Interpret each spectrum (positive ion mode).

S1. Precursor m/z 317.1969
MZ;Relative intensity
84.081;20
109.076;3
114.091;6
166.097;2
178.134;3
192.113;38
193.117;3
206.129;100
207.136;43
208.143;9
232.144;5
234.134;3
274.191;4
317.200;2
By mass alone: 114.091 C6H12NO+, 84.081 C5H10N+. Often a marker: 84.081 (lysine or pipecolate immonium); isomers are possible. Formula: undetermined. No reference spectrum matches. It comes off at 2.5 min.

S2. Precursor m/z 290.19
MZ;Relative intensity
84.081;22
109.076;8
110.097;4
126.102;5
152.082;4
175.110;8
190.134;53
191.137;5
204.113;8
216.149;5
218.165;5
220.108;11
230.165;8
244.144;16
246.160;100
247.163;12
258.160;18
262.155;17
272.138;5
By mass alone: 84.081 C5H10N+. Often a marker: 84.081 (lysine or pipecolate immonium); isomers are possible. Formula: undetermined. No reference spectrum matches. It comes off at 2.5 min.

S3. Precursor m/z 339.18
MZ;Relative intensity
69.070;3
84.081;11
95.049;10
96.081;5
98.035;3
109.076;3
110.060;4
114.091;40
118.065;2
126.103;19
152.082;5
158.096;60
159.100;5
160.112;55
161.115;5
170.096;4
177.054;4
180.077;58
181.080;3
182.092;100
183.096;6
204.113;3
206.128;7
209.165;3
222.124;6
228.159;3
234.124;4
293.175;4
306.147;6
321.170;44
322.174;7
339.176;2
By mass alone: 160.112 C11H14N+, 158.096 C11H12N+, 114.091 C6H12NO+, 95.049 C6H7O+, 84.081 C5H10N+. Formula: undetermined. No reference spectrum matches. It comes off at 2.6 min.

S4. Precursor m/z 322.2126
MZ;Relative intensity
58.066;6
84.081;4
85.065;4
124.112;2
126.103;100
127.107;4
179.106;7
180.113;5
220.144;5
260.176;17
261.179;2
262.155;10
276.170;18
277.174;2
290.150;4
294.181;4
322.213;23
By mass alone: 58.066 C3H8N+. Formula: undetermined. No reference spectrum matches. It comes off at 2.6 min.

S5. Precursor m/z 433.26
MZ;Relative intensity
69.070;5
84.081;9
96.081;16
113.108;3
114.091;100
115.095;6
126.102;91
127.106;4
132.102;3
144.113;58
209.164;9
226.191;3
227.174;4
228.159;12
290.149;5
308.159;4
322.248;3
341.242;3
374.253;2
By mass alone: 144.113 C6H14N3O+, 114.091 C6H12NO+, 96.081 C6H10N+, 84.081 C5H10N+, 69.070 C5H9+. Formula: undetermined. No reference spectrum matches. It comes off at 2.6 min.

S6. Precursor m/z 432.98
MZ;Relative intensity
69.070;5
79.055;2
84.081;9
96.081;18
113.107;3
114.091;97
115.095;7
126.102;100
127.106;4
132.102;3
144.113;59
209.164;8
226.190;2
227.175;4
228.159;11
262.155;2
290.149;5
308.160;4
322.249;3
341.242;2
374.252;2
By mass alone: 144.113 C6H14N3O+, 114.091 C6H12NO+, 96.081 C6H10N+, 84.081 C5H10N+, 69.070 C5H9+. Formula: undetermined. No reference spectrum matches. It comes off at 2.6 min.

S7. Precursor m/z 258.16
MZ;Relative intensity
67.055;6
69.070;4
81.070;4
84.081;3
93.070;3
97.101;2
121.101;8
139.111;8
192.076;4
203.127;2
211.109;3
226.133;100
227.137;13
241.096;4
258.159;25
By mass alone: 121.101 C9H13+, 67.055 C5H7+. Formula: undetermined. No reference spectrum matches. It comes off at 2.6 min.

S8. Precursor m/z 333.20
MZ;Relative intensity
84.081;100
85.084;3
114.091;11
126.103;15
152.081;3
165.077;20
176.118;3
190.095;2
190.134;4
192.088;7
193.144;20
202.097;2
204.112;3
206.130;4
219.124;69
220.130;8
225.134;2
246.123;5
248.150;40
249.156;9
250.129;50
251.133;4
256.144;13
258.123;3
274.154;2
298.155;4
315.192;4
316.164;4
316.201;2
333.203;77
By mass alone: 114.091 C6H12NO+, 84.081 C5H10N+. Often a marker: 84.081 (lysine or pipecolate immonium); isomers are possible. Formula: undetermined. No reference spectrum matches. It comes off at 2.7 min.

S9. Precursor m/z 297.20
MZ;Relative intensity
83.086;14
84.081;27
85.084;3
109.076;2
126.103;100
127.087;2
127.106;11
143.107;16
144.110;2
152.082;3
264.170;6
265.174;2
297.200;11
Ion C15H26N3O3+, likely [M+H]+ of C15H25N3O3; structure open. The selected precursor is its M+1 isotope peak. It comes off at 2.7 min.

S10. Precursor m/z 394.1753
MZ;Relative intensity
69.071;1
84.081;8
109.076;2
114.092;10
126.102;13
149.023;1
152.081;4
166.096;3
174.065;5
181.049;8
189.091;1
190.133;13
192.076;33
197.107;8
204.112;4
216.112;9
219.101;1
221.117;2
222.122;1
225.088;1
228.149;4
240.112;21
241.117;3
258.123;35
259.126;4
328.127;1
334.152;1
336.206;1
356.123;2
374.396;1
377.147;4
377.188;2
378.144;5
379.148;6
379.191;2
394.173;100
By mass alone: 114.092 C6H12NO+, 84.081 C5H10N+. Often a marker: 84.081 (lysine or pipecolate immonium); isomers are possible. Formula: undetermined. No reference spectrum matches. It comes off at 2.8 min.

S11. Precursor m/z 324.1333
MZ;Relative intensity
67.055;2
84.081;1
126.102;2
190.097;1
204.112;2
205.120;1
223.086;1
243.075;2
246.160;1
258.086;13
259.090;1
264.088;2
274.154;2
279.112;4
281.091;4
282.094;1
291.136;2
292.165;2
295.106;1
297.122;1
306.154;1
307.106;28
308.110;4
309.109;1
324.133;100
By mass alone: 67.055 C5H7+. Formula: undetermined. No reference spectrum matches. It comes off at 2.8 min.

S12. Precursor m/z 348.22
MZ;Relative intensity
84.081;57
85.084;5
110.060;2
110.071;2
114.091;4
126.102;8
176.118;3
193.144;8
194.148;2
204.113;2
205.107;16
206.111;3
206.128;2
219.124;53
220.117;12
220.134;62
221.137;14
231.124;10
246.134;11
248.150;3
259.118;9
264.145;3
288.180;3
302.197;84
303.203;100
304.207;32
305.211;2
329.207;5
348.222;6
By mass alone: 84.081 C5H10N+. Often a marker: 84.081 (lysine or pipecolate immonium); isomers are possible. Formula: undetermined. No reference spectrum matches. It comes off at 2.8 min.

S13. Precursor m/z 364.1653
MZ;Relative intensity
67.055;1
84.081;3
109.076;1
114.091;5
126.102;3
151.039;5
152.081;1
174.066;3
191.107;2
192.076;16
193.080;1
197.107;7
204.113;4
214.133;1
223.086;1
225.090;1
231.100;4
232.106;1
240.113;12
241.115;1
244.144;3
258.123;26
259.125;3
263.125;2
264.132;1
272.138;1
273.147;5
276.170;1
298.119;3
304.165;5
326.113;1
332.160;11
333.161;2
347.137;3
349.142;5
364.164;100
By mass alone: 114.091 C6H12NO+, 84.081 C5H10N+. Formula: undetermined. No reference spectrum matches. It comes off at 2.8 min.

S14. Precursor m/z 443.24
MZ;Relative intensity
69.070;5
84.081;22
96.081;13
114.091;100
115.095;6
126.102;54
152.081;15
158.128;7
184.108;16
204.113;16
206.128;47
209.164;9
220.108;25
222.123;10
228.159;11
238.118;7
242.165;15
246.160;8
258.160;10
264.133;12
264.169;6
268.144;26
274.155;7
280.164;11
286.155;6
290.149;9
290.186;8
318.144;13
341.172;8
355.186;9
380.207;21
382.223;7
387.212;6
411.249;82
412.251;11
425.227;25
By mass alone: 114.091 C6H12NO+, 96.081 C6H10N+, 84.081 C5H10N+, 69.070 C5H9+. Often a marker: 84.081 (lysine or pipecolate immonium); isomers are possible. Formula: undetermined. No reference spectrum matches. It comes off at 2.8 min.

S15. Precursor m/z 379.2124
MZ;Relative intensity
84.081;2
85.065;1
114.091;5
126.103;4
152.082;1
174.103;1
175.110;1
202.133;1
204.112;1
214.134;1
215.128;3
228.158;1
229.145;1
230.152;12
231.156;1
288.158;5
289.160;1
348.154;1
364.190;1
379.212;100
By mass alone: 174.103 C10H12N3+, 152.082 C7H10N3O+, 114.091 C6H12NO+, 85.065 C5H9O+, 84.081 C5H10N+. Often a marker: 84.081 (lysine or pipecolate immonium); isomers are possible. Formula: undetermined. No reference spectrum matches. It comes off at 2.8 min.

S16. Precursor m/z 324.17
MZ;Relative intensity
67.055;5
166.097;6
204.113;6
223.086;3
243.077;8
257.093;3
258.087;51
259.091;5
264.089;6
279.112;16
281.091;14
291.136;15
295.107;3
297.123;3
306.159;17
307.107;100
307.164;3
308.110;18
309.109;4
By mass alone: 166.097 C8H12N3O+, 67.055 C5H7+. Formula: undetermined. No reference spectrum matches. It comes off at 2.8 min.

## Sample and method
Species: Euphorbiaceae
Acquired on: Q-Exactive Plus
Preparation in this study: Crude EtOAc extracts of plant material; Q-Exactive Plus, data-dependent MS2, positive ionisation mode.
Method: Q-Exactive Plus, ddMS2, positive mode
Material: plant crude extract
Setting: New Caledonia
Extract: ethyl acetate
Project: New Caledonian Euphorbiaceae part1
Accession: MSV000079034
